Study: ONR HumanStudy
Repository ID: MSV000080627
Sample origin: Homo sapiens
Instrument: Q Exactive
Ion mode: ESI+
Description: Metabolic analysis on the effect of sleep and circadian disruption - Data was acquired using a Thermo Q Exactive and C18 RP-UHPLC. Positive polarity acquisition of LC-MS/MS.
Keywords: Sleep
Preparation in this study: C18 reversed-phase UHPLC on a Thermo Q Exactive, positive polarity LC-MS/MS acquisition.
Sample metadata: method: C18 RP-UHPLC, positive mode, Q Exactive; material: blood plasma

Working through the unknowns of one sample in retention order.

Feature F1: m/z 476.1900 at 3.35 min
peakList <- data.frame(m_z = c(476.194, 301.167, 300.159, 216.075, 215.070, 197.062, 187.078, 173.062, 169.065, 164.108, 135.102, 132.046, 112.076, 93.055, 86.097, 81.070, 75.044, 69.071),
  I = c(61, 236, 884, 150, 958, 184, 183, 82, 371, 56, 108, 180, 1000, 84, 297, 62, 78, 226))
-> Ion C24H30NO9+, likely [M+H]+ of C24H29NO9; structure open. Estimated probability 0.84.
Annotated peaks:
  m/z 476.194 precursor
  m/z 301.167 C18H23NO3+•
  m/z 300.159 C18H22NO3+
  m/z 215.070 C13H11O3+
  m/z 169.065 C12H9O+
  m/z 135.102 C6H15O3+
  m/z 112.076 C6H10NO+
  m/z 93.055 C3H9O3+
  m/z 86.097 C5H12N+
  m/z 81.070 C6H9+
  m/z 75.044 C3H7O2+
  m/z 69.071 C5H9+

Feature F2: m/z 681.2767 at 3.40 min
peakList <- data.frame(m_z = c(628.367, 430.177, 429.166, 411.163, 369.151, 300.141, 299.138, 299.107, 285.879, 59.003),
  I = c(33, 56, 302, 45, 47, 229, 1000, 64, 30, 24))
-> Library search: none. Ranked ion formulas (unconfirmed): C37H42N2NaO9+ (85% of fragment height).

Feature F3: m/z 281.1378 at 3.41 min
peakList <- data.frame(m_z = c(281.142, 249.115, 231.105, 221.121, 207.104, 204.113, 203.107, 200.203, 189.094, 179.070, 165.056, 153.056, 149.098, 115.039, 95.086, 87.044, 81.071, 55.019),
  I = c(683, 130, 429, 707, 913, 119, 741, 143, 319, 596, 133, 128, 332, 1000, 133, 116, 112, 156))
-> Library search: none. No confident formula. By mass alone: 115.039 C5H7O3+, 95.086 C7H11+, 87.044 C4H7O2+, 81.071 C6H9+, 55.019 C3H3O+.

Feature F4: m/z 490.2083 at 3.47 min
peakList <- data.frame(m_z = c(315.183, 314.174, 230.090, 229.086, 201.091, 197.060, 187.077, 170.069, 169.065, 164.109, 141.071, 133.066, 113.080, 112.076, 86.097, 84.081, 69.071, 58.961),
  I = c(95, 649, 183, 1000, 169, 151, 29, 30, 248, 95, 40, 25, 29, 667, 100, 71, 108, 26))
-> Ion C25H32NO9+, likely [M+H]+ of C25H31NO9; structure open. Class: Organooxygen compounds. Estimated probability 0.89.
Chance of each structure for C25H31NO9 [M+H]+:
  COc1cc(C=CC=CC=CC(=O)N2CCCCC2)ccc1OC1OC(C(=O)O)C(O)C(O)C1O (in silico) 0.15
  none of these 0.85
Annotated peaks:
  m/z 314.174 C19H24NO3+
  m/z 229.086 C14H13O3+
  m/z 201.091 C13H13O2+
  m/z 197.060 C13H9O2+
  m/z 169.065 C12H9O+
  m/z 112.076 C6H10NO+
  m/z 86.097 C5H12N+
  m/z 84.081 C5H10N+
  m/z 69.071 C5H9+

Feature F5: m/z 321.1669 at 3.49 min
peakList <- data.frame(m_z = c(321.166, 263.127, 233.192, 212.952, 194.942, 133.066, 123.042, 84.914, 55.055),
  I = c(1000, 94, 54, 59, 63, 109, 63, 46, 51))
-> Best ion formula, uncertain: C16H26NaO5+. A better scan would help confirm this.

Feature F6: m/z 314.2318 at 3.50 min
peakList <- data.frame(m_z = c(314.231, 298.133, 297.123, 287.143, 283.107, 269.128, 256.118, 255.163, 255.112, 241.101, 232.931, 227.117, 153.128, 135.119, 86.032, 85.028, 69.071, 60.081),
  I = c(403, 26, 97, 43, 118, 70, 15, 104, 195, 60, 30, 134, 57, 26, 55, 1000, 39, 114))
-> Composition C17H32NO4+; not identified further. Class: Fatty Acyls. A better scan would help confirm this. Estimated probability 0.96.
Annotated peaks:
  m/z 314.231 precursor
  m/z 153.128 C10H17O+
  m/z 85.028 C4H5O2+
  m/z 60.081 C3H10N+

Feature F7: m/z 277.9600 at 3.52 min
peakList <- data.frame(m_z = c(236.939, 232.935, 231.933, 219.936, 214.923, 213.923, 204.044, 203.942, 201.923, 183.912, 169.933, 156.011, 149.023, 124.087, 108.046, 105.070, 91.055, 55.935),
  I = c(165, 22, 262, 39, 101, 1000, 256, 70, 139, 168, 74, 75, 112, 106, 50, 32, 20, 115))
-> Reads as inorganic or metal-containing ion. Estimated probability 0.80.

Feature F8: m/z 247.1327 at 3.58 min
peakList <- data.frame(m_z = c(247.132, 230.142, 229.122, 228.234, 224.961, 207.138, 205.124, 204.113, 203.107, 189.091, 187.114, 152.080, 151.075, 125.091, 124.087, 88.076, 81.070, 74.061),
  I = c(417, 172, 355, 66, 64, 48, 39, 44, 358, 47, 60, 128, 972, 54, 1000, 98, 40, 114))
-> Composition C15H19O3+; not identified further. Estimated probability 0.97.
Chance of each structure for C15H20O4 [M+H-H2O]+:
  Gamma-CEHC, Cc1c(O)cc2c(c1C)OC(C)(CCC(=O)O)CC2 0.38
  Cc1cc(O)c(C)c2c1OC(C)(CCC(=O)O)CC2 0.11
  Cc1c(C)c2c(c(C)c1O)CCC(C)(CC(=O)O)O2 0.03
  none of these 0.48
Annotated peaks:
  m/z 247.132 precursor
  m/z 229.122 C15H17O2+ (loss of H2O)
  m/z 203.107 C13H15O2+ (loss of C2H4O)
  m/z 189.091 C12H13O2+ (loss of C3H6O)
  m/z 151.075 C9H11O2+ (loss of C6H8O)

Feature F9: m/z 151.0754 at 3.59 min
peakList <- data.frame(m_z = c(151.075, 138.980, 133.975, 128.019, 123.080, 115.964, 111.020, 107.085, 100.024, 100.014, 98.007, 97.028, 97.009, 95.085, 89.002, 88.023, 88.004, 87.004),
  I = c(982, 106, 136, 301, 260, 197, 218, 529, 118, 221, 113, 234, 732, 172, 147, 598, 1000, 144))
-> Composition C9H11O2+; not identified further. A better scan would help confirm this. Much of the strong signal is not assigned to this ion.

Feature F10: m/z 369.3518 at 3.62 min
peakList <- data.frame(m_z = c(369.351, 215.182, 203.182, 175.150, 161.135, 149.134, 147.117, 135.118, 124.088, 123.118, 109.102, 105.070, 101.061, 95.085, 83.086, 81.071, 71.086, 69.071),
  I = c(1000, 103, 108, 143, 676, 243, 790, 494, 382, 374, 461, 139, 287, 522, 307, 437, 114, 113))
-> Composition C27H45+; not identified further. A better scan would help confirm this.

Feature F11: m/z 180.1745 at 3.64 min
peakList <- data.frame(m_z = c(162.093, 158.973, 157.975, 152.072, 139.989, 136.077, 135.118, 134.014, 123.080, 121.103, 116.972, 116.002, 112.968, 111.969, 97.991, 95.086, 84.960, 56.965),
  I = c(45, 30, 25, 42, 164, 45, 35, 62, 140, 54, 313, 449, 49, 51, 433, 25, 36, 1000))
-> Best ion formula, uncertain: C12H22N+. A better scan would help confirm this. Much of the strong signal is not assigned to this ion.

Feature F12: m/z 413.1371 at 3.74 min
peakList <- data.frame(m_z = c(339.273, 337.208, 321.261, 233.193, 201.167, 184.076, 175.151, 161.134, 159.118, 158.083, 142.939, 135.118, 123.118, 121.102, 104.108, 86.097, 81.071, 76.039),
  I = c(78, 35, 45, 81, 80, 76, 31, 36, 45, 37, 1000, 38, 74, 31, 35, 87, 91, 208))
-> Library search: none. No confident formula. By mass alone: 86.097 C5H12N+, 81.071 C6H9+, 76.039 C2H6NO2+.

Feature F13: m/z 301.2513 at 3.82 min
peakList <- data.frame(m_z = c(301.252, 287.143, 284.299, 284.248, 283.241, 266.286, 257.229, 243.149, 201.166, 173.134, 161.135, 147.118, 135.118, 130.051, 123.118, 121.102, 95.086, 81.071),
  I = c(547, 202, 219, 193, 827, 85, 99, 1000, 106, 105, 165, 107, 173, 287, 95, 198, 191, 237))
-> Composition C21H33O+; not identified further. A better scan would help confirm this.

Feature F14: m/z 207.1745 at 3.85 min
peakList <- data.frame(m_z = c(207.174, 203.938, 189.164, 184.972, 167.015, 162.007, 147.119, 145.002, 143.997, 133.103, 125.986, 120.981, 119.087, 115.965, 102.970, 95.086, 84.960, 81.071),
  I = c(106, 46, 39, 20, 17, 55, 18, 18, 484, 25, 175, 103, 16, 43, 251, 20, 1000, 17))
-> Best ion formula, uncertain: C14H23O+. A better scan would help confirm this. Much of the strong signal is not assigned to this ion.

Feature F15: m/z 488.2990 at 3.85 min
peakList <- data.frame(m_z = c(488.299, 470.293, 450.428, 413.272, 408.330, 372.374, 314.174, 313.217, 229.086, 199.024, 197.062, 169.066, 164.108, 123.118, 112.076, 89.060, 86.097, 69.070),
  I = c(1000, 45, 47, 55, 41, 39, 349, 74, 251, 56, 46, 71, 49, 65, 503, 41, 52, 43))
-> [M+Na]+ of C26H43NO6; a weak lead is glycocholic acid, CC(CCC(=O)NCC(=O)O)C1CCC2C3C(O)CC4CC(O)CCC4(C)C3CC(O)C12C or something close to it. Class: Steroids and steroid derivatives. A better scan would help confirm this. Estimated probability 0.67.
Annotated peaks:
  m/z 488.299 precursor
  m/z 314.174 C17H25NNaO3+
  m/z 313.217 C21H29O2+
  m/z 229.086 C14H13O3+
  m/z 199.024 C8H7O6+
  m/z 123.118 C9H15+
  m/z 112.076 C6H10NO+
  m/z 86.097 C5H12N+
  m/z 69.070 C5H9+

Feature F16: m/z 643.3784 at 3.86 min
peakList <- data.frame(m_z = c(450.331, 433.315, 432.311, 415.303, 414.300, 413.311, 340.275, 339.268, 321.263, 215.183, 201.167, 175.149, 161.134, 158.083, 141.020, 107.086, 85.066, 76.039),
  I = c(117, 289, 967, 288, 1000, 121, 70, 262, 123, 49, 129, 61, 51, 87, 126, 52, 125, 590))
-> [M+NH4]+ of C32H51NO11; a weak lead is Glycochenodeoxycholic acid 3-glucuronide, CC(CCC(=O)NCC(=O)O)C1CCC2C3C(O)CC4CC(OC5OC(C(=O)O)C(O)C(O)C5O)CCC4(C)C3CCC12C or something close to it. Class: Steroids and steroid derivatives. Estimated probability 0.52.
Chance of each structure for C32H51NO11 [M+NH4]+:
  Glycochenodeoxycholic acid 3-glucuronide, CC(CCC(=O)NCC(=O)O)C1CCC2C3C(O)CC4CC(OC5OC(C(=O)O)C(O)C(O)C5O)CCC4(C)C3CCC12C 0.33
  none of these 0.67
Annotated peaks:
  m/z 432.311 C26H42NO4+
  m/z 414.300 C26H40NO3+
  m/z 339.268 C24H35O+
  m/z 321.263 C17H37O5+
  m/z 107.086 C8H11+
  m/z 85.066 C5H9O+
  m/z 76.039 C2H6NO2+

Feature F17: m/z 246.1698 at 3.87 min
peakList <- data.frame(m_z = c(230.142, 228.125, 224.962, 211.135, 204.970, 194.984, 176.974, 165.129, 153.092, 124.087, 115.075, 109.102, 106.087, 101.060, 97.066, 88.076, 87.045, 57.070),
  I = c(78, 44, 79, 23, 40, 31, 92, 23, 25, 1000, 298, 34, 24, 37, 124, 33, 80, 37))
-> Ion C12H24NO4+, likely [M+NH4]+ of C12H20O4; structure open.

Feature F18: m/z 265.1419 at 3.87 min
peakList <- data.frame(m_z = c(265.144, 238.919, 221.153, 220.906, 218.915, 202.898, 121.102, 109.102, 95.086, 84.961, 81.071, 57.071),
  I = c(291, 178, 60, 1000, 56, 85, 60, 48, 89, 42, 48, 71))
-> Composition C13H22NaO4+; not identified further. Another ion of the same compound would help confirm this. Much of the strong signal is not assigned to this ion.

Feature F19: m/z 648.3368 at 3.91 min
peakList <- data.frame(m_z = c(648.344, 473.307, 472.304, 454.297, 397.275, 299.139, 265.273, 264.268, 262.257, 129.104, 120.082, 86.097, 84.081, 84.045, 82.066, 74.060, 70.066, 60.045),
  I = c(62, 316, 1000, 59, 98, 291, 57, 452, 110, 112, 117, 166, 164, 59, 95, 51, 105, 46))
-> Ion C32H51NNaO11+, likely [M+Na]+ of C32H51NO11; structure open. Estimated probability 0.71.
Chance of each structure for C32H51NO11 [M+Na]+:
  CC(CCC(=O)NCC(=O)O)C1CCC2C3CCC4CC(OC5OC(C(=O)O)C(O)C(O)C5O)CCC4(C)C3CC(O)C12C (in silico) 0.09
  Glycochenodeoxycholic acid 3-glucuronide, CC(CCC(=O)NCC(=O)O)C1CCC2C3C(O)CC4CC(OC5OC(C(=O)O)C(O)C(O)C5O)CCC4(C)C3CCC12C 0.06
  CC(CCC(=O)NCC(=O)OC1OC(C(=O)O)C(O)C(O)C1O)C1CCC2C3CCC4CC(O)CCC4(C)C3CC(O)C12C (in silico) 0.05
  none of these 0.80
Annotated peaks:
  m/z 472.304 C26H43NNaO5+
  m/z 454.297 C28H40NO4+
  m/z 397.275 C26H37O3+
  m/z 264.268 C18H34N+
  m/z 86.097 C5H12N+
  m/z 84.081 C5H10N+
  m/z 84.045 C4H6NO+
  m/z 82.066 C5H8N+
  m/z 74.060 C3H8NO+
  m/z 70.066 C4H8N+
  m/z 60.045 C2H6NO+

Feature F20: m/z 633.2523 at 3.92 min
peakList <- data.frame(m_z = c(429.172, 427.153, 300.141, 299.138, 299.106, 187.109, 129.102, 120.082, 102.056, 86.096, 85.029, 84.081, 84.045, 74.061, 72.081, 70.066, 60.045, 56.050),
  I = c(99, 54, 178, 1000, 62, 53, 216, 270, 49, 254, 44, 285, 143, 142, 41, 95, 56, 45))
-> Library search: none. No confident formula. By mass alone: 129.102 C6H13N2O+, 86.096 C5H12N+, 84.081 C5H10N+, 84.045 C4H6NO+, 74.061 C3H8NO+, 70.066 C4H8N+, 60.045 C2H6NO+.

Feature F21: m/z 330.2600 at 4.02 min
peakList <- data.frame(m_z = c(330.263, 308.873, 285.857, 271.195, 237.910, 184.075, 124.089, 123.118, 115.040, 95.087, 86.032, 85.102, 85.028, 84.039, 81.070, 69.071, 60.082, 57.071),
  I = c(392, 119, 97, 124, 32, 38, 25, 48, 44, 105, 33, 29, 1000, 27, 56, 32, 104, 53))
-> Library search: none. No confident formula. By mass alone: 85.028 C4H5O2+, 81.070 C6H9+, 60.082 C3H10N+, 57.071 C4H9+.

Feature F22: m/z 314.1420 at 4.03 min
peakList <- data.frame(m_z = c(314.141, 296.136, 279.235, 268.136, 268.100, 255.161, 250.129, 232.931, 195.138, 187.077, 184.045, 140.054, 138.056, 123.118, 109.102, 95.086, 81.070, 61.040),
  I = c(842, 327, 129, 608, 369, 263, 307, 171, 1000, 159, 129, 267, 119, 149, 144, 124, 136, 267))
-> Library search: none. No confident formula. Mass differences fit CH2O2 to 268.136, C2H6O to 268.100. By mass alone: 123.118 C9H15+, 109.102 C8H13+, 95.086 C7H11+, 81.070 C6H9+.

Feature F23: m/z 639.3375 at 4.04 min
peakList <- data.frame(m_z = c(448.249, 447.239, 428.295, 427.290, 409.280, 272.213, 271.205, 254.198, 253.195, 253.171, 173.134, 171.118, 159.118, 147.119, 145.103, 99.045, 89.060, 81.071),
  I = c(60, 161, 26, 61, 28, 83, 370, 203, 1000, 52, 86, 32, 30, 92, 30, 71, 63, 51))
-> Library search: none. No confident formula. By mass alone: 89.060 C4H9O2+, 81.071 C6H9+.

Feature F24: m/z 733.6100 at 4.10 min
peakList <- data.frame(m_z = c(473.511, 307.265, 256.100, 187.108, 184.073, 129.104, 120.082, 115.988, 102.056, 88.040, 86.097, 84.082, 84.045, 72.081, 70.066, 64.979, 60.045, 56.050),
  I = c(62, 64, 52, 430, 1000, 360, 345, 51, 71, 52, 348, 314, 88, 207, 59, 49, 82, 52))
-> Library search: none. No confident formula. By mass alone: 88.040 C3H6NO2+, 86.097 C5H12N+, 84.082 C5H10N+, 84.045 C4H6NO+, 72.081 C4H10N+, 70.066 C4H8N+, 60.045 C2H6NO+.

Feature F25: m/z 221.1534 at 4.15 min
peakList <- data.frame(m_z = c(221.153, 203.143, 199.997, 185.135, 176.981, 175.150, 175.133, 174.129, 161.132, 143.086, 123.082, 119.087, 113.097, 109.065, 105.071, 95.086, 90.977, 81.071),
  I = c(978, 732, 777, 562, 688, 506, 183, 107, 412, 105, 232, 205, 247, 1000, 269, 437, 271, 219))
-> Composition C14H21O2+; not identified further.
